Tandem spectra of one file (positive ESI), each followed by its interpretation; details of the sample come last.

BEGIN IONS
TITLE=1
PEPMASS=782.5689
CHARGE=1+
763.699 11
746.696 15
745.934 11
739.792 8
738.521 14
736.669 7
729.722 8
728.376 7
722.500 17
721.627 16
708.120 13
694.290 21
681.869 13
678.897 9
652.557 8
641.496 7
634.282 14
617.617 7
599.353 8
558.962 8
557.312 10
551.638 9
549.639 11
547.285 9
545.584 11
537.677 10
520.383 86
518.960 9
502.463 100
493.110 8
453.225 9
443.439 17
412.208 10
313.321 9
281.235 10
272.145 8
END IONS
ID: Fragments: 502.463 C33H60NO2+, 272.145 C20H18N+. Probably PC 36:4, C44H80NO8P, as [M+H]+. Retention time: 5552 s. Collision energy 35.

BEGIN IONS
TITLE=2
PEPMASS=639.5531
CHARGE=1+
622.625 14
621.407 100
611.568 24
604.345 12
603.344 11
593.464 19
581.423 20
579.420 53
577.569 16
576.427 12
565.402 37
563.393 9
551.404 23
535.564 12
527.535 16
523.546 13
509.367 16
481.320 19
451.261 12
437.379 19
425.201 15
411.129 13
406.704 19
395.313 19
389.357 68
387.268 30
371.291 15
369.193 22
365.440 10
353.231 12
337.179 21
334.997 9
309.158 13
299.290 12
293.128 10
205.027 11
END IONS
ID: Ion formula probably C39H75O6+. This scan alone may not settle the call. Much of the strong signal is not assigned to this ion. Retention time: 5559 s. Collision energy 35.

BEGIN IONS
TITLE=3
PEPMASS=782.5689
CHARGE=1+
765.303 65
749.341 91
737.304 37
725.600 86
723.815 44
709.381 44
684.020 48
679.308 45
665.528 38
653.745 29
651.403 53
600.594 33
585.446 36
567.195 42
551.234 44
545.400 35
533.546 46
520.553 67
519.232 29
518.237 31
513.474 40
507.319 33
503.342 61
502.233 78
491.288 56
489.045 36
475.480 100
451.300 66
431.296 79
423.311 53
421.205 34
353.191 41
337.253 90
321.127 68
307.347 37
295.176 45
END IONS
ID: Ion formula probably C44H81NO8P+. Retention time: 5569 s. Collision energy 35.

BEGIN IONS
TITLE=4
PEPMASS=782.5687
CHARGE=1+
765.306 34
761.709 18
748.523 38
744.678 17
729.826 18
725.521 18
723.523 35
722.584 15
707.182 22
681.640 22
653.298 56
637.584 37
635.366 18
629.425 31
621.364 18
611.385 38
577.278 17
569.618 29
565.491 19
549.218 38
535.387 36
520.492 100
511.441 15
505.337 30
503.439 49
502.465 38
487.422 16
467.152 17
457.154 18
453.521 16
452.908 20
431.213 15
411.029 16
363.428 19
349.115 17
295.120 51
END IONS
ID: Ion formula probably C44H81NO8P+. Retention time: 5572 s. Collision energy 35.

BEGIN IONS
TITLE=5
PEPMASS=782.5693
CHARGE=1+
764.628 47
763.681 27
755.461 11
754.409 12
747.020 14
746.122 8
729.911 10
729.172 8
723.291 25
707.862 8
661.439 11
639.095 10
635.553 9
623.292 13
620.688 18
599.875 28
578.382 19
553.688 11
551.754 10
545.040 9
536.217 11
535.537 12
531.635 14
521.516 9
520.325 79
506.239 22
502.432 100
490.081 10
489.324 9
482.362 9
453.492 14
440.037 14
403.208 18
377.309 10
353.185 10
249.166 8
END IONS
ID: Peaks explained: 635.553 C40H76O3P+, 578.382 C29H57NO8P+, 482.362 C24H53NO6P+. Tentatively the lipid PC 36:4 (C44H80NO8P, [M+H]+). Much of the strong signal is not assigned to this ion. Retention time: 5574 s. Collision energy 35.

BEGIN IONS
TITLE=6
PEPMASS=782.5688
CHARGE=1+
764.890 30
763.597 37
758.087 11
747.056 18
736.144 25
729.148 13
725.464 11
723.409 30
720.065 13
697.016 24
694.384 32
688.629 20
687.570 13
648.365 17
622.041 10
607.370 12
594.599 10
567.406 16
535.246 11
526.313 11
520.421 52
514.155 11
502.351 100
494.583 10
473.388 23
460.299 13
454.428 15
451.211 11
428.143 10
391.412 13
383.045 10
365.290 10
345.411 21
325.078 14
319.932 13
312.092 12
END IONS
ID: Tentatively the lipid PC 36:4 (C44H80NO8P, [M+H]+). Much of the strong signal is not assigned to this ion. Retention time: 5576 s. Collision energy 35.

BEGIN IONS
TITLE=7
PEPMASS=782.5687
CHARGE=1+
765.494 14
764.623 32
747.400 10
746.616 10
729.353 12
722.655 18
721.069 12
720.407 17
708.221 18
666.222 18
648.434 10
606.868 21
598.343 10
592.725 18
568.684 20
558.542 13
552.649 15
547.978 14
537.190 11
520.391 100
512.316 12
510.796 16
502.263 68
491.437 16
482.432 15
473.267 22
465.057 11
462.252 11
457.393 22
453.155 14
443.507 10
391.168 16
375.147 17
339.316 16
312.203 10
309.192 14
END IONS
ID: Peaks explained: 520.391 C31H55NO3P+, 473.267 C24H42O7P+. Ion formula probably C44H81NO8P+. Much of the strong signal is not assigned to this ion. Retention time: 5578 s. Collision energy 35.

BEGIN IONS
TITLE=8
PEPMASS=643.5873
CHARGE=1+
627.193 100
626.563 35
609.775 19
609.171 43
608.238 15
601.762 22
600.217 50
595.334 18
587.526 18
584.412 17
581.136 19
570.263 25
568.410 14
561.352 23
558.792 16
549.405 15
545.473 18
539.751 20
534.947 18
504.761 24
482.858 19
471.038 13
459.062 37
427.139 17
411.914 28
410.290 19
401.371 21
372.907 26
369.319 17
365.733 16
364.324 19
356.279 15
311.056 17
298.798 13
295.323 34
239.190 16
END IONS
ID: Precursor loses NH3 to 626.563, C4H8 to 587.526. Retention time: 5578 s. Collision energy 35.

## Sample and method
Acquired on: LTQ-FT (Thermo Fisher Scientific)
Sample metadata: blank or medium control
Data set: LC-MS analysis of parsley
Repository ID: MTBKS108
